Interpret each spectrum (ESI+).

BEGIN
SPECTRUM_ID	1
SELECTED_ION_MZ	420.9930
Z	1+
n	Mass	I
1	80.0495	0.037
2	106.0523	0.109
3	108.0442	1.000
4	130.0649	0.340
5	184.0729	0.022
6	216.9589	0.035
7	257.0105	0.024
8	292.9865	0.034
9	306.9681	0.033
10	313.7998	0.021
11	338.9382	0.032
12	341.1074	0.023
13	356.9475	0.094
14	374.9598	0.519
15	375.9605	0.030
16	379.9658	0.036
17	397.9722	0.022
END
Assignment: Fragments with one fitting formula: 130.0649 C9H8N+, 108.0442 C6H6NO+. Observed at 183 s.

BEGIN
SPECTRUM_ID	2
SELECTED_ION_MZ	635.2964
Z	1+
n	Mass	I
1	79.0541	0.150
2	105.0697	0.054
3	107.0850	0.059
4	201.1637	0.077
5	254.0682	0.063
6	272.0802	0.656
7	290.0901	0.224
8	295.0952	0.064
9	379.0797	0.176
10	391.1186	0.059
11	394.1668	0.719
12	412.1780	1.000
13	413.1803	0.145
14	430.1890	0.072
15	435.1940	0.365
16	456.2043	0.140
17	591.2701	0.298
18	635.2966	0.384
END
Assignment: Fragments with one fitting formula: 107.0850 C8H11+, 105.0697 C8H9+, 79.0541 C6H7+. Observed at 366 s.

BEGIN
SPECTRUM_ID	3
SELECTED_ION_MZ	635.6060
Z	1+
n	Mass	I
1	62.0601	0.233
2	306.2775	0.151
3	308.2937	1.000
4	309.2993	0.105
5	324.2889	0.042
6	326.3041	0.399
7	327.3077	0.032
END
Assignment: Formula candidates: C40H79N2O3+, score 0.73. Top candidate: [M+H]+ of C40H78N2O3. Under C40H79N2O3+: main product ions: 326.3041 C20H40NO2+, 324.2889 C20H38NO2+, 308.2937 C20H38NO+, 306.2775 C20H36NO+, 62.0601 C2H8NO+. Observed at 580 s.

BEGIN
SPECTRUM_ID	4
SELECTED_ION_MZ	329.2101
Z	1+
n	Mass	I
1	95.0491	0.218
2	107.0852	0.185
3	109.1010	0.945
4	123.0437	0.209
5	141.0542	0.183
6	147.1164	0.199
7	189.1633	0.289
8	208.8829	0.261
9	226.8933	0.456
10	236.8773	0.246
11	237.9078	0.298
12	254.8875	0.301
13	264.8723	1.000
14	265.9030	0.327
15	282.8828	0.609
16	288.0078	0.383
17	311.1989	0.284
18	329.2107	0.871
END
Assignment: Ion formula probably C21H29O3+. Observed at 30 s.

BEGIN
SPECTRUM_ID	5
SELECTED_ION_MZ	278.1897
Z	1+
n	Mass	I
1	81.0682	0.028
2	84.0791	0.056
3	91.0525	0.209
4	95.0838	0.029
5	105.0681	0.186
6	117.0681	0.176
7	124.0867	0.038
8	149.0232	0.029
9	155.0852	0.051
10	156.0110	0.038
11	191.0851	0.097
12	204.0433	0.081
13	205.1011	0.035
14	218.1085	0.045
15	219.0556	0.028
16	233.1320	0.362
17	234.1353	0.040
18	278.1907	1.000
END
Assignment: Neutral losses: C2H7N to 233.1320. Fragments with one fitting formula: 155.0852 C12H11+. Observed at 317 s.

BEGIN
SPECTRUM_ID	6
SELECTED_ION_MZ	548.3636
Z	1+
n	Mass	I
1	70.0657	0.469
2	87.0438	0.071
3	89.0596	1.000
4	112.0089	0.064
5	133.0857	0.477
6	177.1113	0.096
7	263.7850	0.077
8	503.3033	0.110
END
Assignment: Ion formula probably C24H54NO12+. Observed at 188 s.
Peak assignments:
70.0657 C4H8N+
87.0438 C4H7O2+
89.0596 C4H9O2+
133.0857 C6H13O3+
177.1113 C8H17O4+
503.3033 C22H47O12+

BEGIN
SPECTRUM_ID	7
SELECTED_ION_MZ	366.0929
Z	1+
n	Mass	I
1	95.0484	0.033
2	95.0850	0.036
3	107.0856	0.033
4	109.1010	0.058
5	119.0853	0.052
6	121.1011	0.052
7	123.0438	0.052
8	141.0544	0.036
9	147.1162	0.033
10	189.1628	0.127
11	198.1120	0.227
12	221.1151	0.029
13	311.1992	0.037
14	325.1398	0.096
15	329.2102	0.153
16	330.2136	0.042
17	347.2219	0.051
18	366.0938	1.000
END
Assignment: Fragments with one fitting formula: 147.1162 C11H15+, 141.0544 C7H9O3+, 123.0438 C7H7O2+, 121.1011 C9H13+, 119.0853 C9H11+, 109.1010 C8H13+, 107.0856 C8H11+, 95.0850 C7H11+. Observed at 251 s.

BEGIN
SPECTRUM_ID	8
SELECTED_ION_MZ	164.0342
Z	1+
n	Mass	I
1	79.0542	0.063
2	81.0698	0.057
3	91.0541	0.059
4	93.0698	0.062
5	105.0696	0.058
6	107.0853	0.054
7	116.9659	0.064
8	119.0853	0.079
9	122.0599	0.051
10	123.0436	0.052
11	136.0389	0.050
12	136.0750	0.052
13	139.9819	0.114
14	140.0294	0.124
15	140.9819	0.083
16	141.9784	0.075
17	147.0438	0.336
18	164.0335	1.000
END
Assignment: Ion formula probably C8H6NO3+. This spectrum alone may not be enough to confirm it. Observed at 25 s.

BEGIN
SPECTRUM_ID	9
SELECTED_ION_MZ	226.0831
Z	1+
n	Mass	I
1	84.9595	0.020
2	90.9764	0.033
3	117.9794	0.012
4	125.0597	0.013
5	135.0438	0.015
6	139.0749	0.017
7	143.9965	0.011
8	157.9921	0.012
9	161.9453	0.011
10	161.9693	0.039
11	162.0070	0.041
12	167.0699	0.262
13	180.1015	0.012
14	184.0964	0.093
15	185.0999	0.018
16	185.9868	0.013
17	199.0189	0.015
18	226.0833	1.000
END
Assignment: Ion formula probably C12H13NNaO2+. This ion alone may not settle the call. Observed at 48 s.
Peak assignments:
125.0597 C7H9O2+
135.0438 C8H7O2+
139.0749 C8H11O2+
167.0699 C10H10NNa+•
226.0833 C12H13NNaO2+ precursor

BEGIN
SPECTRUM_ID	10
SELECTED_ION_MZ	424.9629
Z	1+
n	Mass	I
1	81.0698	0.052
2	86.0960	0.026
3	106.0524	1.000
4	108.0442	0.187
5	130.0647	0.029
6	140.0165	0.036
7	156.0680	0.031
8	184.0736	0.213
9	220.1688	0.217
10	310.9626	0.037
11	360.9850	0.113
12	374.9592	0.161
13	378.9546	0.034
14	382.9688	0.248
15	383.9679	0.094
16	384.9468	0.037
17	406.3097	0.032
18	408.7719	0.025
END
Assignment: Fragments with one fitting formula: 108.0442 C6H6NO+, 81.0698 C6H9+. Observed at 181 s.

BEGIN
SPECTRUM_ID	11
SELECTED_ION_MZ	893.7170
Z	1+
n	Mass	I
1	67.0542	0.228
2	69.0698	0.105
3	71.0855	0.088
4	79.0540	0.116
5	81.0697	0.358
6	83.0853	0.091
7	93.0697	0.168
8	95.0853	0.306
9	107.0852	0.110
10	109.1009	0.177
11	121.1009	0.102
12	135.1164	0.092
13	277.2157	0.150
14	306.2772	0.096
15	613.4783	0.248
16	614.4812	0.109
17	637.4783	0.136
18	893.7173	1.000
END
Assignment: Ion formula probably C55H98NaO7+. Observed at 569 s.
Peak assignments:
67.0542 C5H7+
69.0698 C5H9+
71.0855 C5H11+
79.0540 C6H7+
81.0697 C6H9+
83.0853 C6H11+
93.0697 C7H9+
95.0853 C7H11+
107.0852 C8H11+
109.1009 C8H13+
121.1009 C9H13+
135.1164 C10H15+
277.2157 C18H29O2+
613.4783 C37H66NaO5+
637.4783 C39H66NaO5+
893.7173 C55H98NaO7+ precursor

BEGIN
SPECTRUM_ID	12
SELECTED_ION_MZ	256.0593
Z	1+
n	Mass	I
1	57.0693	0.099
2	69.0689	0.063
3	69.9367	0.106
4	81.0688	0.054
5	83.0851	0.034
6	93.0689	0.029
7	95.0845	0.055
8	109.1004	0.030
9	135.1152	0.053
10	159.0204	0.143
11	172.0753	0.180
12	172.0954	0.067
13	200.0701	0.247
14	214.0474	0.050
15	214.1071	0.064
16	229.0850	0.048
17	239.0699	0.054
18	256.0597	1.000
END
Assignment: Fragments with one fitting formula: 57.0693 C4H9+. Observed at 293 s.

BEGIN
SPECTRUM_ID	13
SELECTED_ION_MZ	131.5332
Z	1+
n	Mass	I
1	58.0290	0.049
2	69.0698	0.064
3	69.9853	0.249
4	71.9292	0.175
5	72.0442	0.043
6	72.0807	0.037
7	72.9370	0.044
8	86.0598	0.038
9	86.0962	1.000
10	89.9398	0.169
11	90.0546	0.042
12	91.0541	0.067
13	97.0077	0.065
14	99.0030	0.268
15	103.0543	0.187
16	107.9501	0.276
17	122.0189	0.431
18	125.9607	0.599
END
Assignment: No confident match or formula. Observed at 149 s.

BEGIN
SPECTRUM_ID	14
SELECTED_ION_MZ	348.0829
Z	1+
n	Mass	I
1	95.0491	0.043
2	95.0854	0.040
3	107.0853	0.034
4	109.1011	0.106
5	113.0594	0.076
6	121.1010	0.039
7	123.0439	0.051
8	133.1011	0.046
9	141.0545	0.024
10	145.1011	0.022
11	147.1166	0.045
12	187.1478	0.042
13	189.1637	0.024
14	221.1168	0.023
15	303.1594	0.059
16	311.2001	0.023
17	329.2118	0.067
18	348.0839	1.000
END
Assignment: Ion formula probably C18H15NNaO5+. This ion alone may not settle the call. Observed at 264 s.

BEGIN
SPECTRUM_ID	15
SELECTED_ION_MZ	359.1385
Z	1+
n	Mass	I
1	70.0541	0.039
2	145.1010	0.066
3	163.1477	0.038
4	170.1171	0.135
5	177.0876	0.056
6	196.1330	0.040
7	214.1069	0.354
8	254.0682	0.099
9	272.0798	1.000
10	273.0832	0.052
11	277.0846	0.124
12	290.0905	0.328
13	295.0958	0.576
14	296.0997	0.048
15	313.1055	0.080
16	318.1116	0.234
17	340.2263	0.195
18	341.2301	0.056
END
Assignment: Fragments with one fitting formula: 170.1171 C9H16NO2+, 145.1010 C11H13+. Observed at 410 s.

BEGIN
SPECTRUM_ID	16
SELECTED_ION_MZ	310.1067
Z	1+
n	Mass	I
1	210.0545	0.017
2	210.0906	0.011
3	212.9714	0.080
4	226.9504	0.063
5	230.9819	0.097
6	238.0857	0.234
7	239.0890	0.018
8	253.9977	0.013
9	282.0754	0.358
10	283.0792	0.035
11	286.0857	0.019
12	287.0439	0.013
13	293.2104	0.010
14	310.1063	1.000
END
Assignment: Ion C18H16NO4+, likely [M+H]+ of C18H15NO4; structure open. This scan alone may not settle the call. Observed at 184 s.
Peak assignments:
210.0545 C13H8NO2+
238.0857 C15H12NO2+
282.0754 C16H12NO4+
310.1063 C18H16NO4+ precursor
Candidates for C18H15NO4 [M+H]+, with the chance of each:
ethyl 4-(1,3-dioxo-4H-isoquinolin-2-yl)benzoate, CCOC(=O)c1ccc(N2C(=O)Cc3ccccc3C2=O)cc1 (0.35)
ethyl 2-(4-hydroxyphenyl)-4-oxoquinoline-1-carboxylate, CCOC(=O)n1c(-c2ccc(O)cc2)cc(=O)c2ccccc21 (0.04)
not listed (0.61)

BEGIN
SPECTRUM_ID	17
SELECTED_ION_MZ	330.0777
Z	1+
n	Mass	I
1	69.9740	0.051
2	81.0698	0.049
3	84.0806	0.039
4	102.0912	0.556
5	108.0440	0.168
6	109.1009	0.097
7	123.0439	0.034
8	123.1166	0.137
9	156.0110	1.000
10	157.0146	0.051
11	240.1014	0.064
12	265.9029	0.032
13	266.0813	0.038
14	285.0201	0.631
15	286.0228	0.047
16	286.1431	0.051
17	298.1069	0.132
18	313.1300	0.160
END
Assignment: Neutral losses: C2H7N to 285.0201. Fragments with one fitting formula: 123.1166 C9H15+, 109.1009 C8H13+, 108.0440 C6H6NO+, 102.0912 C5H12NO+. Formula candidates: C17H16NO4S+, score 0.32. Observed at 181 s.

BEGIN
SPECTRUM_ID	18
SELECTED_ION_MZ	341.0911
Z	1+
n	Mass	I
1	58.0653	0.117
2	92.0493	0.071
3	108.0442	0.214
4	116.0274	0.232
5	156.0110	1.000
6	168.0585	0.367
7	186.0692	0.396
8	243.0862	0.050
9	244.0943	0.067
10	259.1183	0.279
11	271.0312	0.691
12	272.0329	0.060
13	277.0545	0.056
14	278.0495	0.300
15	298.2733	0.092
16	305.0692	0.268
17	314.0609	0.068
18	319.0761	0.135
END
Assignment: Neutral losses: 2 H2O to 305.0692. Fragments with one fitting formula: 108.0442 C6H6NO+, 92.0493 C6H6N+, 58.0653 C3H8N+. Observed at 210 s.

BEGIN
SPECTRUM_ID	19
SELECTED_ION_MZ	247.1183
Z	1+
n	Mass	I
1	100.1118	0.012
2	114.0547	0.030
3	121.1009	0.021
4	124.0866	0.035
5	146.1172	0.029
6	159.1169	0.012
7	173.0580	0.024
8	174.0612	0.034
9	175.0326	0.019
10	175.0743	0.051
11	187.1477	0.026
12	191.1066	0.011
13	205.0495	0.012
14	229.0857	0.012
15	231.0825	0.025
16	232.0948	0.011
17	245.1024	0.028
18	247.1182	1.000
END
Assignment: Fragments with one fitting formula: 124.0866 C6H10N3+, 121.1009 C9H13+, 114.0547 C5H8NO2+. Observed at 233 s.

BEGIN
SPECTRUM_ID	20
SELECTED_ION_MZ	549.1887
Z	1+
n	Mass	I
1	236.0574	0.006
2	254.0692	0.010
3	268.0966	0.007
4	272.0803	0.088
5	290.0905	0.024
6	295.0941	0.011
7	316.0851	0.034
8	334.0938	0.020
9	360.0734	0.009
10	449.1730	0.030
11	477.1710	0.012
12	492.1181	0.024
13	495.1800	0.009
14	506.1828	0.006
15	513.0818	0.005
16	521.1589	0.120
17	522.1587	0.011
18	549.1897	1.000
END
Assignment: Neutral losses: C2H4 to 521.1589. Formula candidates: C26H33N2O9S+, score 0.12. Observed at 335 s.

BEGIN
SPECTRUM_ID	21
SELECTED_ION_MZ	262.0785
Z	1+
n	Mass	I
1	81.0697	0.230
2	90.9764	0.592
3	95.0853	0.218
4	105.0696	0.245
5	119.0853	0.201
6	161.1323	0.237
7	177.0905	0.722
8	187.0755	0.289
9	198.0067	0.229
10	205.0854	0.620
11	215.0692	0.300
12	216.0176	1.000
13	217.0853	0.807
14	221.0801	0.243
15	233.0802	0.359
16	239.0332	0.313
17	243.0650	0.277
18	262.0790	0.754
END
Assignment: Ion formula probably C14H13O5+. The selected precursor is its M+1 isotope peak. Observed at 384 s.

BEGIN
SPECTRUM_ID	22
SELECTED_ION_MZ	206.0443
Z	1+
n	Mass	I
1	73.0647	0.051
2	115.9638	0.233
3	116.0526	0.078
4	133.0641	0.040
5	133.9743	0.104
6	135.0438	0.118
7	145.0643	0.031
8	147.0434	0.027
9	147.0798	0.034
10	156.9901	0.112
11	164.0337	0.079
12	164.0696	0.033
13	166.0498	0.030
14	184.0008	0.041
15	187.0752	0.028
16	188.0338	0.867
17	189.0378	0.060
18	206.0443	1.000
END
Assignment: Ion formula probably C10H8NO4+. This scan alone may not settle the call. Observed at 500 s.
Peak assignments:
135.0438 C8H7O2+
164.0337 C8H6NO3+
188.0338 C10H6NO3+
206.0443 C10H8NO4+ precursor

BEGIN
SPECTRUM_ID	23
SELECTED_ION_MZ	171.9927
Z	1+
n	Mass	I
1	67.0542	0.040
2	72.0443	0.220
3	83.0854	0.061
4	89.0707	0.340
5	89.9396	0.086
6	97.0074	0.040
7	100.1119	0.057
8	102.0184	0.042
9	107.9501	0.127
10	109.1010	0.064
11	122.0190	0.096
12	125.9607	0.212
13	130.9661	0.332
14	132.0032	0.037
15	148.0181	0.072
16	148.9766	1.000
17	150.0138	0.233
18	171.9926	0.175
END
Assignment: Reads as inorganic or metal-containing ion. Observed at 227 s.

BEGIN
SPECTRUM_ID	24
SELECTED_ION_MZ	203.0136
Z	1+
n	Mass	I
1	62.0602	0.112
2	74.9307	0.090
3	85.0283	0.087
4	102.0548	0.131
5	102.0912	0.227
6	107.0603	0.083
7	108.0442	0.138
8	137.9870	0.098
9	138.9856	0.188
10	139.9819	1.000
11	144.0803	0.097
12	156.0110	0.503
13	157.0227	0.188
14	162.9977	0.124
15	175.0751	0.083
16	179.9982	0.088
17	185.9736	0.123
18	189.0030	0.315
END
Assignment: Fragments with one fitting formula: 108.0442 C6H6NO+, 107.0603 C6H7N2+, 85.0283 C4H5O2+. Observed at 181 s.

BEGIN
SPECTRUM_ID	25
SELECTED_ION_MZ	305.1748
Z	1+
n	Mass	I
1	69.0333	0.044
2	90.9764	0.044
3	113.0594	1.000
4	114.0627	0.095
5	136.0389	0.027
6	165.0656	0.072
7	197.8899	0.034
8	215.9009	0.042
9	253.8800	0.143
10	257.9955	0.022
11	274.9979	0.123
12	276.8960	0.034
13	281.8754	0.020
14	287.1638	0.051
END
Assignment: Ion C18H25O4+, likely [M+H]+ of C18H24O4; structure open. This scan alone may not settle the call. Observed at 92 s.
Peak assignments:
69.0333 C4H5O+
113.0594 C6H9O2+
287.1638 C18H23O3+
Candidates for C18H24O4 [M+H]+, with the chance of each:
prosolanapyrone II, CC=CC=CCCCCC=Cc1cc(OC)c(CO)c(=O)o1 (0.09)
solanapyrone E, COc1cc(C2C(C)C=CC3CCCCC32)oc(=O)c1CO (0.08)
not listed (0.83)

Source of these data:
Instrument: Q Exactive
Preparation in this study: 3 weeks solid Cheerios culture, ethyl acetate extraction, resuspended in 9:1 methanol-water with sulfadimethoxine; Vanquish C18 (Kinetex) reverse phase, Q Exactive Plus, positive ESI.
Sample: run type: standard; method: C18 reverse phase, positive ESI, Q Exactive; extract: ethyl acetate
Title: Chemical and Genetic Fungal Diversity
Tags: LCMS, ALTERNARIA
Accession: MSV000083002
